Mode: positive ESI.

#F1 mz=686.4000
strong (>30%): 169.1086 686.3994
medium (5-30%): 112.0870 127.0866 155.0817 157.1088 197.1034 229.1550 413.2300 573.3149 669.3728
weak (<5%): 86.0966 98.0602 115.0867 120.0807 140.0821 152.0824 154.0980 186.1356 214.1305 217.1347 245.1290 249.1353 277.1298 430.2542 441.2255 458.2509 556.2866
[M+H]+ of C33H51N9O7; a weak lead is CCC(C)C(NC(=O)C1CCCN1C(=O)C(Cc1ccccc1)NC(=O)C1CCCN1C(=O)CNC(=O)C(N)CCCNC(=N)N)C(=O)O or something close to it. Retention time: 154 s.
Candidates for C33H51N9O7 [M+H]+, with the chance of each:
- 69% CCC(C)C(NC(=O)C1CCCN1C(=O)C(Cc1ccccc1)NC(=O)C1CCCN1C(=O)CNC(=O)C(N)CCCNC(=N)N)C(=O)O
- 31% none of these
Peak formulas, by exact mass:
- 98.0602 C5H8NO+
- 112.0870 C5H10N3+
- 115.0867 C5H11N2O+
- 120.0807 C8H10N+
- 127.0866 C6H11N2O+
- 140.0821 C6H10N3O+
- 154.0980 C7H12N3O+
- 155.0817 C7H11N2O2+
- 157.1088 C6H13N4O+
- 169.1086 C7H13N4O+
- 186.1356 C7H16N5O+
- 197.1034 C8H13N4O2+
- 214.1305 C8H16N5O2+
- 217.1347 C13H17N2O+
- 229.1550 C11H21N2O3+
- 245.1290 C14H17N2O2+
- 441.2255 C22H29N6O4+
- 556.2866 C27H38N7O6+
- 573.3149 C27H41N8O6+
- 669.3728 C33H49N8O7+ (NH3 lost)
- 686.3994 C33H52N9O7+ precursor

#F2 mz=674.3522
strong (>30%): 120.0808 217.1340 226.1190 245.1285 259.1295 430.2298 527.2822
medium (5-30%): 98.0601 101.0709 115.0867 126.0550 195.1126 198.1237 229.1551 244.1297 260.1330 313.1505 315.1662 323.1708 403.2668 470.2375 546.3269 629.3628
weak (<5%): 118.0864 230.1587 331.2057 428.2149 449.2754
[M+H]+ of C32H47N7O9; probably CC(C)C(NC(=O)C(CO)NC(=O)C(CCC(N)=O)NC(=O)C1CCCN1C(=O)C1CCCN1C(=O)C(N)Cc1ccccc1)C(=O)O or a near isomer. Likely class: Polypeptides. Retention time: 156 s.
Candidates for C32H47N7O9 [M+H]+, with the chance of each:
- 73% CC(C)C(NC(=O)C(CO)NC(=O)C(CCC(N)=O)NC(=O)C1CCCN1C(=O)C1CCCN1C(=O)C(N)Cc1ccccc1)C(=O)O
- 27% none of these
Peak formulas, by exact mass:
- 98.0601 C5H8NO+
- 101.0709 C4H9N2O+
- 115.0867 C5H11N2O+
- 118.0864 C5H12NO2+
- 120.0808 C8H10N+
- 126.0550 C6H8NO2+
- 195.1126 C10H15N2O2+
- 198.1237 C9H16N3O2+
- 217.1340 C13H17N2O+
- 226.1190 C10H16N3O3+
- 229.1551 C11H21N2O3+
- 245.1285 C14H17N2O2+
- 331.2057 C24H27O+
- 403.2668 C17H35N6O5+
- 428.2149 C18H30N5O7+
- 430.2298 C18H32N5O7+
- 527.2822 C23H39N6O8+

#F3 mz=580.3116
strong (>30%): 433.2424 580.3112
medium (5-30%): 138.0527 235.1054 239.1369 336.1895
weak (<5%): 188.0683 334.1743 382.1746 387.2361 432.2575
[M+Na]+ of C29H43N5O6; probably CC(C)C(N)C(=O)NC(C(=O)N1CCCC1C(=O)N1CCCC1C(=O)NC(Cc1ccccc1)C(=O)O)C(C)C or a near isomer. Retention time: 157 s.
Candidates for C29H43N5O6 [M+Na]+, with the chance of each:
- 78% CC(C)C(N)C(=O)NC(C(=O)N1CCCC1C(=O)N1CCCC1C(=O)NC(Cc1ccccc1)C(=O)O)C(C)C
- 22% none of these
Peak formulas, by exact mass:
- 138.0527 C5H9NNaO2+
- 235.1054 C10H16N2NaO3+
- 239.1369 C10H20N2NaO3+
- 382.1746 C19H25N3NaO4+
- 387.2361 C19H32N4NaO3+
- 433.2424 C20H34N4NaO5+
- 580.3112 C29H43N5NaO6+ precursor

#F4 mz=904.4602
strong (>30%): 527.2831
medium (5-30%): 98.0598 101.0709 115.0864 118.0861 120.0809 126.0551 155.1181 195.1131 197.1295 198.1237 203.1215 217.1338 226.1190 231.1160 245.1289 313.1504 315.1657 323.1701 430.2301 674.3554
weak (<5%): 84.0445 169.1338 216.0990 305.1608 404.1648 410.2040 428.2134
Ion C42H66N9O11S+, likely [M+H]+ of C42H65N9O11S; structure open. Retention time: 153 s.
Candidates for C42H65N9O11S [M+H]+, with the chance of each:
- 10% CSCCC(NC(=O)C(N)C(C)C)C(=O)NC(Cc1ccccc1)C(=O)N1CCCC1C(=O)N1CCCC1C(=O)NC(CCC(N)=O)C(=O)NC(CO)C(=O)NC(C(=O)O)C(C)C (in silico)
- 3% CSCCC(N)C(=O)NC(C(=O)NC(Cc1ccccc1)C(=O)N1CCCC1C(=O)N1CCCC1C(=O)NC(CCC(N)=O)C(=O)NC(CO)C(=O)NC(C(=O)O)C(C)C)C(C)C (in silico)
- 87% none of these
Peak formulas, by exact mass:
- 84.0445 C4H6NO+
- 98.0598 C5H8NO+
- 101.0709 C4H9N2O+
- 115.0864 C5H11N2O+
- 118.0861 C5H12NO2+
- 120.0809 C8H10N+
- 126.0551 C6H8NO2+
- 155.1181 C8H15N2O+
- 203.1215 C9H19N2OS+
- 217.1338 C13H17N2O+
- 323.1701 C14H27O8+

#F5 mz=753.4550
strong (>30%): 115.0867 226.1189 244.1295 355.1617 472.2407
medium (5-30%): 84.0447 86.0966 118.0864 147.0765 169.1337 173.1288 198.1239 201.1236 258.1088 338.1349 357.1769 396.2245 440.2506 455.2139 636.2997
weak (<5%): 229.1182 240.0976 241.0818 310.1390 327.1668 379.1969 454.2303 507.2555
Tentative composition C35H61N8O10+. This scan alone may not settle the call. Retention time: 144 s.
Peak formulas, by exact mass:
- 84.0447 C4H6NO+
- 86.0966 C5H12N+
- 115.0867 C5H11N2O+
- 118.0864 C5H12NO2+
- 147.0765 C5H11N2O3+
- 169.1337 C9H17N2O+
- 173.1288 C8H17N2O2+
- 198.1239 C9H16N3O2+
- 201.1236 C9H17N2O3+
- 226.1189 C10H16N3O3+
- 240.0976 C10H14N3O4+
- 241.0818 C10H13N2O5+
- 244.1295 C10H18N3O4+
- 258.1088 C10H16N3O5+
- 454.2303 C20H32N5O7+
- 455.2139 C20H31N4O8+
- 472.2407 C20H34N5O8+
- 507.2555 C23H35N6O7+

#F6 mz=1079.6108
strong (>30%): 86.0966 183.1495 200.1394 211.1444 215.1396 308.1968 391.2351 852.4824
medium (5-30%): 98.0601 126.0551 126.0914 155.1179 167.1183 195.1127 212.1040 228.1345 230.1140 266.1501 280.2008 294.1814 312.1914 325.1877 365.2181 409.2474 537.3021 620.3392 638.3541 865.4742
[M+H]+ of C49H82N12O15; a weak lead is CCC(C)C(NC(=O)C(N)CC(N)=O)C(=O)N1CCCC1C(=O)N1CCCC1C(=O)NC(CC(C)C)C(=O)NC(C(=O)NC(CCC(N)=O)C(=O)NC(C(=O)N1CCCC1C(=O)NC(C(=O)O)C(C)C)C(C)O)C(C)O or something close to it. Retention time: 155 s.
Candidates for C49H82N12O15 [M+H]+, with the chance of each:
- 29% CCC(C)C(NC(=O)C(N)CC(N)=O)C(=O)N1CCCC1C(=O)N1CCCC1C(=O)NC(CC(C)C)C(=O)NC(C(=O)NC(CCC(N)=O)C(=O)NC(C(=O)N1CCCC1C(=O)NC(C(=O)O)C(C)C)C(C)O)C(C)O
- 71% none of these
Peak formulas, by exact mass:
- 86.0966 C5H12N+
- 98.0601 C5H8NO+
- 126.0551 C6H8NO2+
- 126.0914 C7H12NO+
- 155.1179 C8H15N2O+
- 167.1183 C9H15N2O+
- 183.1495 C10H19N2O+
- 195.1127 C10H15N2O2+
- 200.1394 C9H18N3O2+
- 211.1444 C11H19N2O2+
- 212.1040 C9H14N3O3+
- 215.1396 C10H19N2O3+
- 228.1345 C10H18N3O3+
- 230.1140 C9H16N3O4+
- 266.1501 C13H20N3O3+
- 294.1814 C15H24N3O3+
- 308.1968 C16H26N3O3+
- 312.1914 C15H26N3O4+

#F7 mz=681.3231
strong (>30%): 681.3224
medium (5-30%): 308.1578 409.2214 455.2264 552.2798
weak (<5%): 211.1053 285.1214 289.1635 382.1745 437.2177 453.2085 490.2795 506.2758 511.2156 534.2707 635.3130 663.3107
[M+Na]+ of C32H46N6O9; a weak lead is CC(NC(=O)C(N)C(C)C)C(=O)N1CCCC1C(=O)NC(Cc1ccccc1)C(=O)N1CCCC1C(=O)NC(CCC(=O)O)C(=O)O or something close to it. Retention time: 141 s.
Candidates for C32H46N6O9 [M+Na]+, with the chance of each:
- 35% CC(NC(=O)C(N)C(C)C)C(=O)N1CCCC1C(=O)NC(Cc1ccccc1)C(=O)N1CCCC1C(=O)NC(CCC(=O)O)C(=O)O
- 65% none of these
Peak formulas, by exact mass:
- 211.1053 C8H16N2NaO3+
- 285.1214 C14H18N2NaO3+
- 382.1745 C19H25N3NaO4+
- 552.2798 C27H39N5NaO6+
- 663.3107 C32H44N6NaO8+ (H2O lost)
- 681.3224 C32H46N6NaO9+ precursor

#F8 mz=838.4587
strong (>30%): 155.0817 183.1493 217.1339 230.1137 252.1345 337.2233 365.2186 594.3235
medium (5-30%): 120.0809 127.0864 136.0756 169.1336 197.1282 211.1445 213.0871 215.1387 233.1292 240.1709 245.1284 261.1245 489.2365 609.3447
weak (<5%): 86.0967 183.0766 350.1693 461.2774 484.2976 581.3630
Low-mass fragments fit 169.1336 C9H17N2O+, 155.0817 C7H11N2O2+, 136.0756 C8H10NO+, 120.0809 C8H10N+. Retention time: 152 s.

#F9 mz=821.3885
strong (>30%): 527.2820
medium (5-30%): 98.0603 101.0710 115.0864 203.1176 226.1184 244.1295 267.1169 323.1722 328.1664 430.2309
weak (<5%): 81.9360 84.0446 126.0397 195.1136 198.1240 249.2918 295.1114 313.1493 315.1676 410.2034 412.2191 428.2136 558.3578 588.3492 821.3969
Low-mass fragments fit 115.0864 C5H11N2O+, 101.0710 C4H9N2O+, 98.0603 C5H8NO+. Retention time: 151 s.

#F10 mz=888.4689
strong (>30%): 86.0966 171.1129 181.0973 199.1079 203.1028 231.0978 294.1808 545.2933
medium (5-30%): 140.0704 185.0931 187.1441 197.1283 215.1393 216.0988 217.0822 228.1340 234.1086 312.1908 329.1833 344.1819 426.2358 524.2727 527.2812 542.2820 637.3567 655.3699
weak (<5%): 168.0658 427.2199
Ion C38H66N9O15+, likely [M+H]+ of C38H65N9O15; structure open. Likely class: Polypeptides. Retention time: 141 s.
Peak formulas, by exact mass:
- 86.0966 C5H12N+
- 140.0704 C7H10NO2+
- 171.1129 C8H15N2O2+
- 181.0973 C9H13N2O2+
- 185.0931 C8H13N2O3+
- 187.1441 C9H19N2O2+
- 197.1283 C10H17N2O2+
- 199.1079 C9H15N2O3+
- 203.1028 C8H15N2O4+
- 215.1393 C10H19N2O3+
- 217.0822 C8H13N2O5+
- 228.1340 C10H18N3O3+
- 231.0978 C9H15N2O5+
- 234.1086 C8H16N3O5+
- 294.1808 C15H24N3O3+

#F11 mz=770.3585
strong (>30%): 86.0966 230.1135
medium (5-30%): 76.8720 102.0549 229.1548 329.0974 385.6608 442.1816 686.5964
Ion C33H52N7O14+, likely [M+H]+ of C33H51N7O14; structure open. Retention time: 151 s.
Peak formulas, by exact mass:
- 86.0966 C5H12N+
- 102.0549 C4H8NO2+
- 229.1548 C11H21N2O3+
- 230.1135 C9H16N3O4+
- 442.1816 C19H28N3O9+

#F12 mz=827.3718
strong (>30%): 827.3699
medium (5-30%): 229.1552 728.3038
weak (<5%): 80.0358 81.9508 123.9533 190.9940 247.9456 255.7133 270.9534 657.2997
Ion C37H56N8NaO10S+, likely [M+Na]+ of C37H56N8O10S; structure open. Another ion of the same compound would help confirm this. Retention time: 150 s.
Peak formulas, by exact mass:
- 190.9940 C4H3N2O7+
- 229.1552 C11H21N2O3+
- 728.3038 C32H47N7NaO9S+ (C5H9NO lost)
- 827.3699 C37H56N8NaO10S+ precursor

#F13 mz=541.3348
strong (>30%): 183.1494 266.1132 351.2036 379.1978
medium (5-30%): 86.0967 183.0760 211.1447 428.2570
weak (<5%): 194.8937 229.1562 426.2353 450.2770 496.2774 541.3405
Tentative composition C25H45N6O7+. This scan alone may not settle the call. Retention time: 145 s.
Peak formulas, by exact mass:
- 86.0967 C5H12N+
- 183.0760 C8H11N2O3+
- 183.1494 C10H19N2O+
- 211.1447 C11H19N2O2+
- 266.1132 C12H16N3O4+
- 351.2036 C17H27N4O4+
- 379.1978 C18H27N4O5+
- 496.2774 C23H38N5O7+ (C2H7N lost)
- 541.3405 C25H45N6O7+ precursor

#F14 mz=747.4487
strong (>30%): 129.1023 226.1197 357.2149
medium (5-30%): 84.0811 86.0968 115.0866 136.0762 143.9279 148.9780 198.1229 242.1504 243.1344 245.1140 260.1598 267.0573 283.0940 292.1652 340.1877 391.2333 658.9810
Low-mass fragments fit 136.0762 C8H10NO+, 129.1023 C6H13N2O+, 115.0866 C5H11N2O+, 86.0968 C5H12N+, 84.0811 C5H10N+. Retention time: 145 s.

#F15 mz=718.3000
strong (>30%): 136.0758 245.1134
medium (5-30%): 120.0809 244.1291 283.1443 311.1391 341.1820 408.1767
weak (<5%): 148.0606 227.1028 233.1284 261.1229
Low-mass fragments fit 136.0758 C8H10NO+, 120.0809 C8H10N+. Retention time: 145 s.

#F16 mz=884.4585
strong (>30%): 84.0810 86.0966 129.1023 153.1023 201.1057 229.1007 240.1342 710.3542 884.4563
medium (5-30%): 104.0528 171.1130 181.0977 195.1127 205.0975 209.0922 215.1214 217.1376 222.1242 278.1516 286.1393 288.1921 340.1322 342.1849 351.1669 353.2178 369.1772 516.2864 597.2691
Low-mass fragments fit 171.1130 C8H15N2O2+, 153.1023 C8H13N2O+, 129.1023 C6H13N2O+, 86.0966 C5H12N+, 84.0810 C5H10N+. Retention time: 150 s.

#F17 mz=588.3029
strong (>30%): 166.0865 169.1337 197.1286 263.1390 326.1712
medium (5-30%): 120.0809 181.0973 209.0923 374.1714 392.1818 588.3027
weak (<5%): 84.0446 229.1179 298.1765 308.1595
[M+H]+ of C29H41N5O8; probably CC(C)C(NC(=O)C1CCCN1)C(=O)NC(CCC(=O)O)C(=O)N1CCCC1C(=O)NC(Cc1ccccc1)C(=O)O or a near isomer. Retention time: 147 s.
Candidates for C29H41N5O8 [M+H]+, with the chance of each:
- 79% CC(C)C(NC(=O)C1CCCN1)C(=O)NC(CCC(=O)O)C(=O)N1CCCC1C(=O)NC(Cc1ccccc1)C(=O)O
- 21% none of these
Peak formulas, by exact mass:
- 120.0809 C8H10N+
- 166.0865 C9H12NO2+
- 169.1337 C9H17N2O+
- 181.0973 C9H13N2O2+
- 197.1286 C10H17N2O2+
- 209.0923 C10H13N2O3+
- 263.1390 C14H19N2O3+
- 326.1712 C15H24N3O5+
- 374.1714 C19H24N3O5+
- 392.1818 C19H26N3O6+
- 588.3027 C29H42N5O8+ precursor

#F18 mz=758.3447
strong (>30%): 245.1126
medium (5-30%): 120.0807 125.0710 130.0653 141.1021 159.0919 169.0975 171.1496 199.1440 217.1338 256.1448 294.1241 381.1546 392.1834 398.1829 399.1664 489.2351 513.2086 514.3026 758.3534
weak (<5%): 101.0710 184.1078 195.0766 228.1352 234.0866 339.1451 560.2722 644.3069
Ion C34H48N9O11+, likely [M+H]+ of C34H47N9O11; structure open. Likely class: Polypeptides. This scan alone may not settle the call. Retention time: 150 s.
Candidates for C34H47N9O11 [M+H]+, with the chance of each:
- 18% CC(C)C(NC(=O)C(CCC(N)=O)NC(=O)C(CC(=O)O)NC(=O)C(Cc1c[nH]c2ccccc12)NC(=O)C1CCCN1C(=O)C(N)CC(N)=O)C(=O)O (in silico)
- 82% none of these
Peak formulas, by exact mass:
- 101.0710 C4H9N2O+
- 120.0807 C8H10N+
- 125.0710 C6H9N2O+
- 130.0653 C9H8N+
- 141.1021 C7H13N2O+
- 159.0919 C10H11N2+
- 169.0975 C8H13N2O2+
- 171.1496 C9H19N2O+
- 184.1078 C8H14N3O2+
- 195.0766 C9H11N2O3+
- 199.1440 C10H19N2O2+
- 217.1338 C13H17N2O+
- 228.1352 C10H18N3O3+
- 245.1126 C10H17N2O5+
- 256.1448 C15H18N3O+
- 294.1241 C17H16N3O2+
- 758.3534 C34H48N9O11+ precursor

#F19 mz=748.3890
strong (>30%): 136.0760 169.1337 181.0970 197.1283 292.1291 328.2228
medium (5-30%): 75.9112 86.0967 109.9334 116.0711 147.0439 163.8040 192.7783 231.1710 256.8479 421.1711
[M+H]+ of C35H53N7O11; a weak lead is CC(C)CC(NC(=O)C(NC(=O)C1CCCN1C(=O)C(CCC(=O)O)NC(=O)C(CCC(N)=O)NC(=O)C(N)Cc1ccc(O)cc1)C(C)C)C(=O)O or something close to it. Likely class: Carboxylic acids and derivatives. Retention time: 148 s.
Candidates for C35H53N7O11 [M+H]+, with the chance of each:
- 37% CC(C)CC(NC(=O)C(NC(=O)C1CCCN1C(=O)C(CCC(=O)O)NC(=O)C(CCC(N)=O)NC(=O)C(N)Cc1ccc(O)cc1)C(C)C)C(=O)O
- 63% none of these
Peak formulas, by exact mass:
- 86.0967 C5H12N+
- 116.0711 C5H10NO2+
- 136.0760 C8H10NO+
- 147.0439 C9H7O2+
- 169.1337 C9H17N2O+
- 181.0970 C9H13N2O2+
- 197.1283 C10H17N2O2+
- 231.1710 C11H23N2O3+
- 292.1291 C14H18N3O4+
- 328.2228 C16H30N3O4+

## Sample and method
Listed for the study as a whole: Pseudomonas, Bacillus
Acquired on: Q Exactive
Preparation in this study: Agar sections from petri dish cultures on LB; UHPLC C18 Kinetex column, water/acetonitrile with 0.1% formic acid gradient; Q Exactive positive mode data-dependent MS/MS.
Medium: LB agar
Time: 48 h
Study: Pseud Bac timecourse 2
